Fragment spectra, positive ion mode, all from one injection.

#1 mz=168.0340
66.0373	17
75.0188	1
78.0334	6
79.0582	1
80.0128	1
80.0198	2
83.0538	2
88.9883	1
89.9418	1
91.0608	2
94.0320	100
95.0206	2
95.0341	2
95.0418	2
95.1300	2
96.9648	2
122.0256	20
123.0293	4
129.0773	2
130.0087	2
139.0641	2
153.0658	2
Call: Likely formula C4H9NO4S ([M+H]+, ion C4H10NO4S+). This scan alone may not settle the call. tR 3.7 min.
Peak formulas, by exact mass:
94.0320 C2H8NOS+ (loss of C2H2O3)

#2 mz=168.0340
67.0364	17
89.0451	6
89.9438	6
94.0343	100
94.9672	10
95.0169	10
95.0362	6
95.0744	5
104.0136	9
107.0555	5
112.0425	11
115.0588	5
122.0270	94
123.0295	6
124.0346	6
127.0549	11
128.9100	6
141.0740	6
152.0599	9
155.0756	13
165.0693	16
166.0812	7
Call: Ion formula probably C4H10NO4S+. This scan alone may not settle the call. Some main peaks are unassigned, so the spectrum may be mixed. tR 3.8 min.

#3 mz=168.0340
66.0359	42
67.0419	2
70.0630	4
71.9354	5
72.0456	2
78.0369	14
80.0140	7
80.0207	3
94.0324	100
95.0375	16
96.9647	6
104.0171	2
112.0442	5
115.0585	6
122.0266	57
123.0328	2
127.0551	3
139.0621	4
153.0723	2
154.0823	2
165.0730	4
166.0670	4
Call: Likely formula C4H9NO4S ([M+H]+, ion C4H10NO4S+). This scan alone may not settle the call. tR 3.8 min.
Peak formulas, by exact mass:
94.0324 C2H8NOS+ (loss of C2H2O3)
80.0140 C4H2NO+ (loss of H8O3S)
78.0369 C2H8NS+ (loss of C2H2O4)

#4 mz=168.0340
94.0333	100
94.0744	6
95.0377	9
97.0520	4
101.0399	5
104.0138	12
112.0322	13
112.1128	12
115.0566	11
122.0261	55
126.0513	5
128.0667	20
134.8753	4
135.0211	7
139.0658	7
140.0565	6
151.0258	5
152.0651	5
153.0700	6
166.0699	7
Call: Ion formula probably C4H10NO4S+. This scan alone may not settle the call. tR 3.8 min.

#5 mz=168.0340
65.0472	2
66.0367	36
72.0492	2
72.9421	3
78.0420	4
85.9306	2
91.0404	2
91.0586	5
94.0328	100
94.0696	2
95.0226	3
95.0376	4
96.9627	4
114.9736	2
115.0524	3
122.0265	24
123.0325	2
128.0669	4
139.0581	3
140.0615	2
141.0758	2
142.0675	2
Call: Likely formula C4H9NO4S ([M+H]+, ion C4H10NO4S+). This scan alone may not settle the call. tR 3.8 min.
Peak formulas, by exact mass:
94.0328 C2H8NOS+ (loss of C2H2O3)

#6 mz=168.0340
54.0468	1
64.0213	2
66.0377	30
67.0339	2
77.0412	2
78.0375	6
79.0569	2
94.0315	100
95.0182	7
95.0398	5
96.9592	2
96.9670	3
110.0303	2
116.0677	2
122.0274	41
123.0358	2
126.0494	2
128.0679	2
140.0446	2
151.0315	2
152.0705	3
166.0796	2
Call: Ion formula probably C4H10NO4S+. This scan alone may not settle the call. tR 3.8 min.

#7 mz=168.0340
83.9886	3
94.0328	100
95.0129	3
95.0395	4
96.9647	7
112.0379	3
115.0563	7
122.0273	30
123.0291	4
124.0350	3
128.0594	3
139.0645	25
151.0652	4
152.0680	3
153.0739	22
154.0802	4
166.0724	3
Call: Likely formula C4H9NO4S ([M+H]+, ion C4H10NO4S+). This scan alone may not settle the call. tR 3.8 min.
Peak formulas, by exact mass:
122.0273 C3H8NO2S+ (loss of CH2O2)
94.0328 C2H8NOS+ (loss of C2H2O3)

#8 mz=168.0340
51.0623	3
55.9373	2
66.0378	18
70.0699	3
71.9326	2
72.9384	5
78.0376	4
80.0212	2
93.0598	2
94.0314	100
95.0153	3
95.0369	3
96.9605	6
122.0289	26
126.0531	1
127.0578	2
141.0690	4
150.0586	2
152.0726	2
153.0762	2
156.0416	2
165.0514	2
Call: Ion formula probably C4H10NO4S+. This scan alone may not settle the call. tR 3.8 min.

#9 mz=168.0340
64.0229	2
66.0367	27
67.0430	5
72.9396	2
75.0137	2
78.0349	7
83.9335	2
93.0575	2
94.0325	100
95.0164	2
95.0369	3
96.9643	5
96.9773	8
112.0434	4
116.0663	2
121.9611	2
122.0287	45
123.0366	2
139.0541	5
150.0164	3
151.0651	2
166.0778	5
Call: Likely formula C4H9NO4S ([M+H]+, ion C4H10NO4S+). This scan alone may not settle the call. tR 3.9 min.
Peak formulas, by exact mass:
122.0287 C3H8NO2S+ (loss of CH2O2)
94.0325 C2H8NOS+ (loss of C2H2O3)

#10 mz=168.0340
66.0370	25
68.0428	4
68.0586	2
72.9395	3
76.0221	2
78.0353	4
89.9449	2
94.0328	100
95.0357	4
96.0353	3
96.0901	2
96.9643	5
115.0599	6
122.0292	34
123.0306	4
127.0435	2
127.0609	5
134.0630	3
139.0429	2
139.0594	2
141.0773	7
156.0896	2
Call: Likely formula C4H9NO4S ([M+H]+, ion C4H10NO4S+). This scan alone may not settle the call. tR 3.9 min.
Peak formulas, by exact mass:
94.0328 C2H8NOS+ (loss of C2H2O3)

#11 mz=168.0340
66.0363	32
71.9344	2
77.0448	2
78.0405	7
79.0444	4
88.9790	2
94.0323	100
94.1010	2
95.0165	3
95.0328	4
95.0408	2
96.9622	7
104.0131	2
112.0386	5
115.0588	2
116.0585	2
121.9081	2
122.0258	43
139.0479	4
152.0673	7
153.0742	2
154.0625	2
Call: Likely formula C4H9NO4S ([M+H]+, ion C4H10NO4S+). This scan alone may not settle the call. tR 3.9 min.
Peak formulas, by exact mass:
94.0323 C2H8NOS+ (loss of C2H2O3)

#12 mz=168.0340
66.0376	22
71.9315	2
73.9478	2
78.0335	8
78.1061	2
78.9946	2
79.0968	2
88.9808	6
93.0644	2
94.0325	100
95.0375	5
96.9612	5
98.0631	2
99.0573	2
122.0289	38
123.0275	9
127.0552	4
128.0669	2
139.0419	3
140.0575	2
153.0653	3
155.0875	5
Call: Losses from the precursor: CH2O2 to 122.0289, C2H2O3 to 94.0325. No confident formula. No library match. tR 3.9 min.

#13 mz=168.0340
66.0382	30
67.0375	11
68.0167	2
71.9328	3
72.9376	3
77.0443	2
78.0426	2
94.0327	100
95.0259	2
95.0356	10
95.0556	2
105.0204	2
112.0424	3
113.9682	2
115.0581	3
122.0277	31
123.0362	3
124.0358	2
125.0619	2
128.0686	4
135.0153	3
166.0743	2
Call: Losses from the precursor: CH2O2 to 122.0277, C2H2O3 to 94.0327. No confident formula. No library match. tR 3.9 min.

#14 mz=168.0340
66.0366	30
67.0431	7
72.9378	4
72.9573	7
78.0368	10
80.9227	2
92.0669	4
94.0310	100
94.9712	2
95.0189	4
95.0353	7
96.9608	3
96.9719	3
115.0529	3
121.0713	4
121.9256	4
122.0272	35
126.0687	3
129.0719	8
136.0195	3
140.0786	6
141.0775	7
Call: Losses from the precursor: CH2O2 to 122.0272. No confident formula. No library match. tR 4.0 min.

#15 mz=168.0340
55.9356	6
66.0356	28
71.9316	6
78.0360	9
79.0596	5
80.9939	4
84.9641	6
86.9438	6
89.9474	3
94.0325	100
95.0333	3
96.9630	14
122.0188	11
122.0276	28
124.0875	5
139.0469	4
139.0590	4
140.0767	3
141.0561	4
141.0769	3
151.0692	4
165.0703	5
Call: Losses from the precursor: CH2O2 to 122.0276, C2H2O3 to 94.0325. Tentative formulas, best first: C4H10NO4S+ 0.16. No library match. tR 4.0 min.

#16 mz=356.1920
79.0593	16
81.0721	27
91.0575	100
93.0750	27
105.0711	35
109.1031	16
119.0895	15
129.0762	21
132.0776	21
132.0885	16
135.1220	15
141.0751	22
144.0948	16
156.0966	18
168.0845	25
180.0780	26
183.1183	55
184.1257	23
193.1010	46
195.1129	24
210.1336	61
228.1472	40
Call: Losses from the precursor: C6H10O4 to 210.1336. Low-mass fragments fit 105.0711 C8H9+. No confident formula. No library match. tR 4.0 min.

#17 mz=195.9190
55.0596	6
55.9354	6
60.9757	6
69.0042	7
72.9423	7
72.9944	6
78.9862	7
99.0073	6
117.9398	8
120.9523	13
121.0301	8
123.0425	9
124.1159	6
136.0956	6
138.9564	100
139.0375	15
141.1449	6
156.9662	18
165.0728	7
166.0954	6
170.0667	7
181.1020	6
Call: Likely inorganic or metal-containing ion. This scan alone may not settle the call. tR 4.2 min.

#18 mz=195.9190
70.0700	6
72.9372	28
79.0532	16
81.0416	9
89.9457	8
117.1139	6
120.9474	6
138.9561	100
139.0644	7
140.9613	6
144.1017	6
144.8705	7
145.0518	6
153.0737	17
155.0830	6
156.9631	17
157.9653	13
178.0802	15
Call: Likely inorganic or metal-containing ion. This scan alone may not settle the call. tR 4.2 min.

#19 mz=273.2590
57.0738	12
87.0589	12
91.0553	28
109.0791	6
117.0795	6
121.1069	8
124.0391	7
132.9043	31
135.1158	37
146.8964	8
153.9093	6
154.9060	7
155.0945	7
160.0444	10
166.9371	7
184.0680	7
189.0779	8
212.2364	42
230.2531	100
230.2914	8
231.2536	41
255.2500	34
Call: Losses from the precursor: HNCO to 230.2531. Low-mass fragments fit 91.0553 C7H7+. Possible markers: 91.0553 (benzyl or tropylium). No confident formula. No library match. tR 4.4 min.

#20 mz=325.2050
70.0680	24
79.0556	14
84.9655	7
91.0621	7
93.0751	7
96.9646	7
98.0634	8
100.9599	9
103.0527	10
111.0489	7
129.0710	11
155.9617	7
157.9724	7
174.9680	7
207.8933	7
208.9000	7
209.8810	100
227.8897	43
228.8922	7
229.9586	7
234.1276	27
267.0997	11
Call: No confident formula. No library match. tR 4.6 min.

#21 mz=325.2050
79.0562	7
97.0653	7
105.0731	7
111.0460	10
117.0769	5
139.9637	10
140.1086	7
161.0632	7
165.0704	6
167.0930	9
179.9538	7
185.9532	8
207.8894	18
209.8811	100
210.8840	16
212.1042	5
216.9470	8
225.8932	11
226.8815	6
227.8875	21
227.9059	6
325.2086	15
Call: Low-mass fragments fit 140.1086 C8H14NO+, 97.0653 C6H9O+. No confident formula. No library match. tR 4.7 min.

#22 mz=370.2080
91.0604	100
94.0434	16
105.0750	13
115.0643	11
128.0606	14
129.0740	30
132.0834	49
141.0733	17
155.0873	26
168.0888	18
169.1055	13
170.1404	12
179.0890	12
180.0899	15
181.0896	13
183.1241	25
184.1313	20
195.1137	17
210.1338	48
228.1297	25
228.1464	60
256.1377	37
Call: Low-mass fragments fit 170.1404 C7H16N5+, 155.0873 C12H11+. No confident formula. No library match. tR 4.8 min.

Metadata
Species: Bacillus velezensis and Rhizoctonia solani
MS platform: Xevo G2 Q-Tof
Preparation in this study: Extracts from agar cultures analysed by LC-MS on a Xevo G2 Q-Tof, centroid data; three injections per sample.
Treatment: co-culture with R. solani
Setting: interaction zone
Study: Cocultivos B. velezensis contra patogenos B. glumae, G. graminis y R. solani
Tags: coculture
